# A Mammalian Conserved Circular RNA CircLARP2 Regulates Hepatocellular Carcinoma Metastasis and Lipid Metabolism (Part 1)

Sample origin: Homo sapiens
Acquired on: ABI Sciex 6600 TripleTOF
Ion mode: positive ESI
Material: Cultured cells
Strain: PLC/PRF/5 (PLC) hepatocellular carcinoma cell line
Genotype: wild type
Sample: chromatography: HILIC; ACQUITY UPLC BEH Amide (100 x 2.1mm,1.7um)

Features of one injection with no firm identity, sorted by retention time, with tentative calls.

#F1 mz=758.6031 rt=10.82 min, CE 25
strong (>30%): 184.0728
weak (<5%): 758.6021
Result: Ion C43H85NO7P+, likely [M+H]+ of C43H84NO7P; structure open. Class: Glycerophospholipids.
Annotated peaks: 184.0728 C5H15NO4P+; 758.6021 C43H85NO7P+ precursor

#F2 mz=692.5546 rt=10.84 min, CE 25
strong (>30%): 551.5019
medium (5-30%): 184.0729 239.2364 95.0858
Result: Small ions: 95.0858 C7H11+. Tentative formulas, best first: C40H74N3O6+ 0.08. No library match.

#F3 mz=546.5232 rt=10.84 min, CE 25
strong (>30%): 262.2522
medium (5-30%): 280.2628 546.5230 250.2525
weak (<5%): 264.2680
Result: A weak lead: Cer 36:2;O2, C36H69NO3, [M+H-H2O]+.
Annotated peaks: 250.2525 C17H32N+; 262.2522 C18H32N+; 264.2680 C18H34N+; 280.2628 C18H34NO+; 546.5230 C36H68NO2+ precursor

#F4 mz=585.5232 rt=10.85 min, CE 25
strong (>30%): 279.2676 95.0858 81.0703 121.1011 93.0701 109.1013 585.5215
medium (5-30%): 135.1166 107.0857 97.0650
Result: Tentative composition C39H69O3+.
Annotated peaks: 81.0703 C6H9+; 93.0701 C7H9+; 95.0858 C7H11+; 97.0650 C6H9O+; 107.0857 C8H11+; 109.1013 C8H13+; 121.1011 C9H13+; 135.1166 C10H15+; 279.2676 C19H35O+; 585.5215 C39H69O3+ precursor

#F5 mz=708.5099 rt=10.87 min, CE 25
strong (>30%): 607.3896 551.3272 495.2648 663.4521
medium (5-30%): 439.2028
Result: Tentative formulas, best first: C44H71NO4P+ 0.24. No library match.

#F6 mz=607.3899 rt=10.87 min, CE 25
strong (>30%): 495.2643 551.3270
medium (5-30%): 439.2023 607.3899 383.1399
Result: Ion C38H56O4P+, likely [M+H]+ of C38H55O4P; structure open.

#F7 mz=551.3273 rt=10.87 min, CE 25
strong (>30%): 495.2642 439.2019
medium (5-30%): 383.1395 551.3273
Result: Ion C34H48O4P+, likely [M+H]+ of C34H47O4P; structure open.

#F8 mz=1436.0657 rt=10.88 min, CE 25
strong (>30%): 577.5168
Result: Ion formula C78H153N2O16P2+; adduct and structure open. Another ion of the same compound would help confirm this. Much of the strong signal is not assigned to this ion.

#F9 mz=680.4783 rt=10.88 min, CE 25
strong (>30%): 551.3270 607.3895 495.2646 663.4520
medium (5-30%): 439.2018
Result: Likely Tris(2,4-di-tert-butylphenyl)phosphate, CC(C)(C)c1ccc(OP(=O)(Oc2ccc(C(C)(C)C)cc2C(C)(C)C)Oc2ccc(C(C)(C)C)cc2C(C)(C)C)c(C(C)(C)C)c1 (C42H63O4P, [M+NH4]+). Class: Organic phosphoric acids and derivatives.
Annotated peaks: 495.2646 C30H40O4P+ (C12H27N lost); 551.3270 C34H48O4P+ (C8H19N lost); 607.3895 C38H56O4P+ (C4H11N lost); 663.4520 C42H64O4P+ (NH3 lost)
Possible structures for C42H63O4P [M+NH4]+ (probability): 72% Tris(2,4-di-tert-butylphenyl)phosphate, CC(C)(C)c1ccc(OP(=O)(Oc2ccc(C(C)(C)C)cc2C(C)(C)C)Oc2ccc(C(C)(C)C)cc2C(C)(C)C)c(C(C)(C)C)c1; 4% tris(3,5-ditert-butylphenyl) phosphate, CC(C)(C)c1cc(OP(=O)(Oc2cc(C(C)(C)C)cc(C(C)(C)C)c2)Oc2cc(C(C)(C)C)cc(C(C)(C)C)c2)cc(C(C)(C)C)c1; 24% other

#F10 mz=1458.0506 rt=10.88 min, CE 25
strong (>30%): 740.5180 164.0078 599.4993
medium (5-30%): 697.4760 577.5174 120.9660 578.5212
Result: Tentative composition C78H152N2NaO16P2+. Another ion of the same compound would help confirm this. Much of the strong signal is not assigned to this ion.

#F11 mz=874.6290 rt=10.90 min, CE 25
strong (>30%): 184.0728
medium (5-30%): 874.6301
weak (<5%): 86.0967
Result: Ion C51H89NO8P+, likely [M+H]+ of C51H88NO8P; structure open. Class: Glycerophospholipids.
Annotated peaks: 86.0967 C5H12N+; 184.0728 C5H15NO4P+; 874.6301 C51H89NO8P+ precursor

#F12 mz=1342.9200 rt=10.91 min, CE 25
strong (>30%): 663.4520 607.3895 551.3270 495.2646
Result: Ion formula C84H130NO8P2+; adduct and structure open. Another ion of the same compound would help confirm this. Much of the strong signal is not assigned to this ion.

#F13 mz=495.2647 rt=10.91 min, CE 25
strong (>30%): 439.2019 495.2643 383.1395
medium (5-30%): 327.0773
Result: Ion formula C30H40O4P+; adduct and structure open. May be an in-source fragment.

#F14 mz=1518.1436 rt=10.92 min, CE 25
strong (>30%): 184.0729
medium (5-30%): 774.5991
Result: Likely the lipid PC 33:0 (C41H82NO8P, [2M+Na]+). Another ion of the same compound would help confirm this.

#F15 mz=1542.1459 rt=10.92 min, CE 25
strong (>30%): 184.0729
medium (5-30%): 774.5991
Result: Likely the lipid PC 34:1 (C42H82NO8P, [2M+Na]+). Another ion of the same compound would help confirm this.

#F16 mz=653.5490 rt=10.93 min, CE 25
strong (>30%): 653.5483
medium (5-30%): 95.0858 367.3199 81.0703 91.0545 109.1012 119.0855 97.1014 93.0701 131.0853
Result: Tentative composition C43H73O4+. Class: Glycerolipids.
Annotated peaks: 81.0703 C6H9+; 91.0545 C7H7+; 93.0701 C7H9+; 95.0858 C7H11+; 97.1014 C7H13+; 109.1012 C8H13+; 119.0855 C9H11+; 131.0853 C10H11+; 367.3199 C23H43O3+; 653.5483 C43H73O4+ precursor

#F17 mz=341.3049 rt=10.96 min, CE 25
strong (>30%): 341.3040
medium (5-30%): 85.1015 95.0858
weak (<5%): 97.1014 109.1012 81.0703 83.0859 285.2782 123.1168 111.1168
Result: Likely the lipid MG 18:0 (C21H42O4, [M+H-H2O]+).
Annotated peaks: 81.0703 C6H9+; 83.0859 C6H11+; 85.1015 C6H13+; 95.0858 C7H11+; 97.1014 C7H13+; 109.1012 C8H13+; 111.1168 C8H15+; 123.1168 C9H15+; 285.2782 C18H37O2+ (C3H4O lost); 341.3040 C21H41O3+ precursor

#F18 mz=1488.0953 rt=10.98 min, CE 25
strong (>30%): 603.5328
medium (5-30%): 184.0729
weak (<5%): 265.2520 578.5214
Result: Ion formula C82H157N2O16P2+; adduct and structure open. Another ion of the same compound would help confirm this. Much of the strong signal is not assigned to this ion.

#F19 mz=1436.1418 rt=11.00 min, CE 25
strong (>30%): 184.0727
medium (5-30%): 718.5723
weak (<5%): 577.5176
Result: Likely the lipid PC O-32:1 (C40H80NO7P, [2M+H]+). Another ion of the same compound would help confirm this.
Annotated peaks: 184.0727 C5H15NO4P+

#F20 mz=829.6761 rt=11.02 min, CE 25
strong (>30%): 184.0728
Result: Likely the lipid SM 42:2;O3 (C47H93N2O7P, [M+H]+).
Annotated peaks: 184.0728 C5H15NO4P+

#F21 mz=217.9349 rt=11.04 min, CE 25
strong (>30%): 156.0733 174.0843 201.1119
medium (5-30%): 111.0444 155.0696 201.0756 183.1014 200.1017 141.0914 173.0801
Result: No confident formula. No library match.

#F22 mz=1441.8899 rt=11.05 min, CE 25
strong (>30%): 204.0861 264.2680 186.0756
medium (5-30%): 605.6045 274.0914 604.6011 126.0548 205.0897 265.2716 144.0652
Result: [M+H]+ of C71H129N3O26; a weak lead is GM2 d18:1/22:0, CCCCCCCCCCCCCC=CC(O)C(COC1OC(CO)C(OC2OC(CO)C(OC3OC(CO)C(O)C(O)C3NC(C)=O)C(OC3(C(=O)O)CC(O)C(NC(C)=O)C(C(O)C(O)CO)O3)C2O)C(O)C1O)NC(=O)CCCCCCCCCCCCCCCCCCCCC or something close to it. The selected precursor is its M+1 isotope peak.

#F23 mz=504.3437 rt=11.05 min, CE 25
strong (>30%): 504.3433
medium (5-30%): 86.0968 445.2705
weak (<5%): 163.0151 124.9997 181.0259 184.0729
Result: Tentative composition C26H51NO6P+. Class: Glycerophospholipids.
Annotated peaks: 86.0968 C5H12N+; 124.9997 C2H6O4P+; 163.0151 C5H8O4P+; 181.0259 C5H10O5P+; 184.0729 C5H15NO4P+; 445.2705 C23H42O6P+ (C3H9N lost); 504.3433 C26H51NO6P+ precursor

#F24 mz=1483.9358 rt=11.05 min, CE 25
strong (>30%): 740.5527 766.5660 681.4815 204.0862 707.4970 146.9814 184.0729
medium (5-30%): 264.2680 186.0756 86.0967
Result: Small ions: 86.0967 C5H12N+. No confident formula. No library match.

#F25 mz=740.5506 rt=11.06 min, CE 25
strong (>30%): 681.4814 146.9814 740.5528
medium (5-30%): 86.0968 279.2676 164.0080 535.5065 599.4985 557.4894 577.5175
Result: Tentative composition C38H78NO12+. The call may need more than this one scan.

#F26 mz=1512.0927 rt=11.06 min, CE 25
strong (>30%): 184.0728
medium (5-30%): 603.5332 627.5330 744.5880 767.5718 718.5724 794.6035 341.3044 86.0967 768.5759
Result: Likely the lipid PC 34:3 (C42H78NO8P, [2M+H]+). Another ion of the same compound would help confirm this.
Annotated peaks: 86.0967 C5H12N+; 184.0728 C5H15NO4P+; 341.3044 C21H41O3+

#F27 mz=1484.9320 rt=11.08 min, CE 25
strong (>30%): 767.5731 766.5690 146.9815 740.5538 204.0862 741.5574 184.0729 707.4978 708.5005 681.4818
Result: No confident formula. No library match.

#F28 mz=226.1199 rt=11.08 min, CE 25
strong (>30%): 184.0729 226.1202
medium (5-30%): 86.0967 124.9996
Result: Precursor loses C3H6 to 184.0729. Small ions: 86.0967 C5H12N+. Tentative formulas, best first: C8H21NO4P+ 0.48. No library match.

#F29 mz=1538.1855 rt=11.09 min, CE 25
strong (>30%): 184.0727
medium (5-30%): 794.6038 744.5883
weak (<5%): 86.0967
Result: Tentative composition C86H168N2NaO14P2+.
Annotated peaks: 86.0967 C5H12N+

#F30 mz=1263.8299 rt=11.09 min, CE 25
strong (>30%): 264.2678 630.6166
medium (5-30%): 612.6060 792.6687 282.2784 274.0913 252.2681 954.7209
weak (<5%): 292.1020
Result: [M+H]+ of C65H118N2O21; a weak lead is GM3 d18:1/24:1, CCCCCCCCC=CCCCCCCCCCCCCCC(=O)NC(COC1OC(CO)C(OC2OC(CO)C(O)C(OC3(C(=O)O)CC(O)C(NC(C)=O)C(C(O)C(O)CO)O3)C2O)C(O)C1O)C(O)C=CCCCCCCCCCCCCC or something close to it. Class: Sphingolipids.
Annotated peaks: 252.2681 C17H34N+; 264.2678 C18H34N+; 274.0913 C11H16NO7+; 282.2784 C18H36NO+; 292.1020 C11H18NO8+
Possible structures for C65H118N2O21 [M+H]+ (probability): 51% GM3 d18:1/24:1, CCCCCCCCC=CCCCCCCCCCCCCCC(=O)NC(COC1OC(CO)C(OC2OC(CO)C(O)C(OC3(C(=O)O)CC(O)C(NC(C)=O)C(C(O)C(O)CO)O3)C2O)C(O)C1O)C(O)C=CCCCCCCCCCCCCC; 49% other

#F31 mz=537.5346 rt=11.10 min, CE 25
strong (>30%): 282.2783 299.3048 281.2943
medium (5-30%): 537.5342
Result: [M+H]+ of C34H68N2O2; probably N-[2-(hexadecanoylamino)ethyl]hexadecanamide, CCCCCCCCCCCCCCCC(=O)NCCNC(=O)CCCCCCCCCCCCCCC or a near isomer. Class: Fatty Acyls.
Annotated peaks: 281.2943 C18H37N2+; 282.2783 C18H36NO+; 299.3048 C18H39N2O+; 537.5342 C34H69N2O2+ precursor
Possible structures for C34H68N2O2 [M+H]+ (probability): 73% N-[2-(hexadecanoylamino)ethyl]hexadecanamide, CCCCCCCCCCCCCCCC(=O)NCCNC(=O)CCCCCCCCCCCCCCC; 4% 2-hexyl-N-[2-(2-hexyldecanoylamino)ethyl]decanamide, CCCCCCCCC(CCCCCC)C(=O)NCCNC(=O)C(CCCCCC)CCCCCCCC; 23% other

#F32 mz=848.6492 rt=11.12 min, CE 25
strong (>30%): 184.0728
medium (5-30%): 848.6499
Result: Ion C50H91NO7P+, likely [M+H]+ of C50H90NO7P; structure open.
Annotated peaks: 184.0728 C5H15NO4P+; 848.6499 C50H91NO7P+ precursor

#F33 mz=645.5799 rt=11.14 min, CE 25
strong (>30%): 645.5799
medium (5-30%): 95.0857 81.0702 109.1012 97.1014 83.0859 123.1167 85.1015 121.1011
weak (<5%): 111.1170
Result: Ion C42H77O4+, likely [M+H-H2O]+ of C42H78O5; structure open. Class: Glycerolipids.
Annotated peaks: 81.0702 C6H9+; 83.0859 C6H11+; 85.1015 C6H13+; 95.0857 C7H11+; 97.1014 C7H13+; 109.1012 C8H13+; 111.1170 C8H15+; 121.1011 C9H13+; 123.1167 C9H15+; 645.5799 C42H77O4+ precursor

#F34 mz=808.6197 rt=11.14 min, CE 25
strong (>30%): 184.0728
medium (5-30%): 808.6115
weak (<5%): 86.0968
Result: Tentative composition C47H87NO7P+. Class: Glycerophospholipids.
Annotated peaks: 86.0968 C5H12N+; 184.0728 C5H15NO4P+
